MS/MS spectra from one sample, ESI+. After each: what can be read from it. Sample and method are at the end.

dict(spectrum="S1", precursor_mz=696.5310, mass=np.array([133.0872,177.1106,309.2812,310.2830,693.4553,696.5233]), I=np.array([8,6,100,24,5,5]), annotation=["C6H13O3+","","C20H37O2+","","","precursor"])
Interpretation: Ion formula probably C36H74NO11+. This ion alone may not settle the call. Estimated probability 0.58. Observed at 510 s.

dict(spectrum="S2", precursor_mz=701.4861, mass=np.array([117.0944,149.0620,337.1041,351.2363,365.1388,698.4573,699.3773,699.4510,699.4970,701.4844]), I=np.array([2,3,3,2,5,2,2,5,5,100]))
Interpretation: Ion formula probably C36H70NaO11+. A better scan would help confirm this. Observed at 511 s.

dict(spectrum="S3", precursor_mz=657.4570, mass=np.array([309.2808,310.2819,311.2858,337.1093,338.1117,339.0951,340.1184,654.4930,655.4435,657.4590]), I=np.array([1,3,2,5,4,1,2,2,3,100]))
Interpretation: The ion is C34H66NaO10+. This ion alone may not settle the call. Observed at 512 s.

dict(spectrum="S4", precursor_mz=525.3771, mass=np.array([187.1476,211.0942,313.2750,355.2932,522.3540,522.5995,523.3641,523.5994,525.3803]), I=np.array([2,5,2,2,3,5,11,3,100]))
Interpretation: C28H54NaO7+; most likely C28H54O7 as [M+Na]+. No structure assigned. Observed at 514 s.

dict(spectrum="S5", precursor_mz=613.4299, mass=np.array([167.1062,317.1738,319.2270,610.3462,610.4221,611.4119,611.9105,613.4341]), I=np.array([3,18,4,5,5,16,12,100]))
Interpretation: Ion formula probably C32H62NaO9+. This ion alone may not settle the call. Observed at 514 s.

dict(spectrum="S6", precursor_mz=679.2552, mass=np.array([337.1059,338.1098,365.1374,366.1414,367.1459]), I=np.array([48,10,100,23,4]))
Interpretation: Candidate ion formulas, none certain: C28H43N2O17+, score 0.09. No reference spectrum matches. Observed at 519 s.

dict(spectrum="S7", precursor_mz=256.2649, mass=np.array([69.0723,70.0663,81.0715,83.0868,84.0828,97.1038,98.0966,196.2084,224.2402,238.2544,239.2549,256.2654]), I=np.array([6,16,4,14,26,9,9,3,4,20,5,100]), annotation=["","C4H8N+","","C6H11+","","","C6H12N+","","","C16H32N+ (H2O lost)","","precursor"])
Interpretation: C16H34NO+; most likely C16H33NO as [M+H]+. No structure assigned. A better scan would help confirm this. Estimated probability 0.71. Observed at 525 s.

dict(spectrum="S8", precursor_mz=365.1377, mass=np.array([81.0710,93.0718,95.0865,105.0724,107.0847,109.1024,119.0869,133.1038,144.0952,145.1013,146.1068,147.1183,157.1043,159.1171,161.1338,173.1336,185.1314,187.1497,193.1928,199.1471,213.1680,243.0999,365.1368]), I=np.array([4,3,7,6,5,7,5,6,4,20,5,12,5,21,4,7,4,3,3,6,4,12,100]), annotation=["C6H9+","","C7H11+","","C8H11+","C8H13+","C9H11+","","","C11H13+","","C11H15+","","C12H15+","","","","","","","","","precursor"])
Interpretation: Ion formula probably C22H21O5+. Estimated probability 0.68. Observed at 525 s.

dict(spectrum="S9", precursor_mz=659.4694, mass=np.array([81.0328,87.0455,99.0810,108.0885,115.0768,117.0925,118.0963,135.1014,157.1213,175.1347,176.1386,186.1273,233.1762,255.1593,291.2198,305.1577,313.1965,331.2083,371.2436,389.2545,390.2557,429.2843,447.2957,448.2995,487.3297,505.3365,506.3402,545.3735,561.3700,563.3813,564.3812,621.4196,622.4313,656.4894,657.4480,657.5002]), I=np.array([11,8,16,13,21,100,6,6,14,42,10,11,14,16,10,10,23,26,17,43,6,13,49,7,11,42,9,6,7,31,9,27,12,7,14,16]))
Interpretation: Fragments with one fitting formula: 135.1014 C6H15O3+, 117.0925 C6H13O2+, 115.0768 C6H11O2+. No formula scored well. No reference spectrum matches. Observed at 530 s.

dict(spectrum="S10", precursor_mz=343.1559, mass=np.array([105.0343,106.0385,149.0619,163.0766,164.0800,341.2670]), I=np.array([100,9,9,80,12,5]), annotation=["C7H5O+","","","C10H11O2+","",""])
Interpretation: Tentatively Di(propylene glycol) dibenzoate, CC(COCC(C)OC(=O)c1ccccc1)OC(=O)c1ccccc1 (C20H22O5, [M+H]+). Estimated probability 0.60. Observed at 532 s.
Candidates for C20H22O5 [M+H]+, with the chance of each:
  Di(propylene glycol) dibenzoate, CC(COCC(C)OC(=O)c1ccccc1)OC(=O)c1ccccc1 (0.60)
  2-(2-benzoyloxypropoxy)propyl benzoate, CC(COC(=O)c1ccccc1)OCC(C)OC(=O)c1ccccc1 (0.11)
  3-(3-benzoyloxypropoxy)propyl benzoate, O=C(OCCCOCCCOC(=O)c1ccccc1)c1ccccc1 (0.10)
  2-(1-benzoyloxypropan-2-yloxy)propyl benzoate, CC(COC(=O)c1ccccc1)OC(C)COC(=O)c1ccccc1 (0.09)
  none of these (0.10)

dict(spectrum="S11", precursor_mz=437.3421, mass=np.array([107.0838,109.1025,121.1019,123.1171,133.1019,135.1189,137.1336,147.1118,149.0973,149.1327,159.1168,161.1336,163.1119,171.1206,173.1309,189.1646,191.1819,205.1577,213.1266,233.1934,235.1691,287.2375,401.3227,419.3314,437.3434]), I=np.array([1,1,2,1,1,2,1,1,2,1,1,2,1,1,2,2,2,1,1,1,1,5,1,3,100]), annotation=["","C8H13+","C9H13+","C9H15+","C10H13+","","C10H17+","","C10H13O+","C11H17+","C12H15+","C12H17+","C11H15O+","","","C14H21+","","","C15H17O+","","C15H23O2+","C20H31O+","C30H41+ (2 H2O lost)","C30H43O+ (H2O lost)","precursor"])
Interpretation: C30H45O2+; most likely C30H44O2 as [M+H]+. No structure assigned. Estimated probability 0.74. Observed at 535 s.
Candidates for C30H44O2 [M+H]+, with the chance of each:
  CC1CCC2(C)CCC3(C)C(=CC(=O)C4C5(C)C=CC(=O)C(C)(C)C5CCC43C)C2C1C (in silico) (0.07)
  CC1(C)CCC2(C)CCC3(C)C(=CC(=O)C4C5(C)C=CC(=O)C(C)(C)C5CCC43C)C2C1 (in silico) (0.05)
  none of these (0.88)

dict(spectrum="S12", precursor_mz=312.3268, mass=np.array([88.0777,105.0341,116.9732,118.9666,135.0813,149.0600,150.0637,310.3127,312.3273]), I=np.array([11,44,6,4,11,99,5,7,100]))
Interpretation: The ion is C20H42NO+. A better scan would help confirm this. Observed at 535 s.

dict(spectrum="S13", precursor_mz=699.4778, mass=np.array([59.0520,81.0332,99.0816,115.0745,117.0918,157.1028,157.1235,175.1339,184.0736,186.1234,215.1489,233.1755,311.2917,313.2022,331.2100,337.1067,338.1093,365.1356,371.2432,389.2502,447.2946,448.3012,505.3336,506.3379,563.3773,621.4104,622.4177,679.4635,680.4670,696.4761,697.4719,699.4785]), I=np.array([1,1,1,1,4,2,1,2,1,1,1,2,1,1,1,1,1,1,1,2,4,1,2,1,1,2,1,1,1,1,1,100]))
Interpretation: Fragments with one fitting formula: 157.1235 C9H17O2+, 157.1028 C12H13+, 117.0918 C6H13O2+, 99.0816 C6H11O+. No formula scored well. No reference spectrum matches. Observed at 540 s.

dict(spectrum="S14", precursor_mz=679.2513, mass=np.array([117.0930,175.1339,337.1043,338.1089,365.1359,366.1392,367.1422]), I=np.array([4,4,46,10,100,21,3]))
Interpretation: Candidate ion formulas, none certain: C38H40NaO10+, score 0.19. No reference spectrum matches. Observed at 542 s.

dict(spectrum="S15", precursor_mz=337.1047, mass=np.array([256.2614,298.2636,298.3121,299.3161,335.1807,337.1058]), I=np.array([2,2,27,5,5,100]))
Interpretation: Ion formula probably C18H18NaO5+. A better scan would help confirm this. Observed at 544 s.

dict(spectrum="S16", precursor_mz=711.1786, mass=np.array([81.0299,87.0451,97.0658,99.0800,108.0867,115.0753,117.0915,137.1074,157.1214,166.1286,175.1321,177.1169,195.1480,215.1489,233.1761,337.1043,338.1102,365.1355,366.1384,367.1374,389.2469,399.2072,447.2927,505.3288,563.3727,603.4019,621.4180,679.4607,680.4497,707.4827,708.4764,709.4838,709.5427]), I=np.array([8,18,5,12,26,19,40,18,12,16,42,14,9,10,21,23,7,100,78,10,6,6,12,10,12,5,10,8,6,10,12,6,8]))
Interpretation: Fragments with one fitting formula: 137.1074 C8H13N2+, 97.0658 C6H9O+, 87.0451 C4H7O2+. No formula scored well. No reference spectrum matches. Observed at 547 s.

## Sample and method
Organism or sample type: Homo sapiens
Instrument: maXis
Preparation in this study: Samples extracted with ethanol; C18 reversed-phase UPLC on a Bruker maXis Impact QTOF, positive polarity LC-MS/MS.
Method: C18 RP-UPLC maXis Impact positive mode
Clinical group: healthy late preterm infant
Material: oral cavity swab
MassIVE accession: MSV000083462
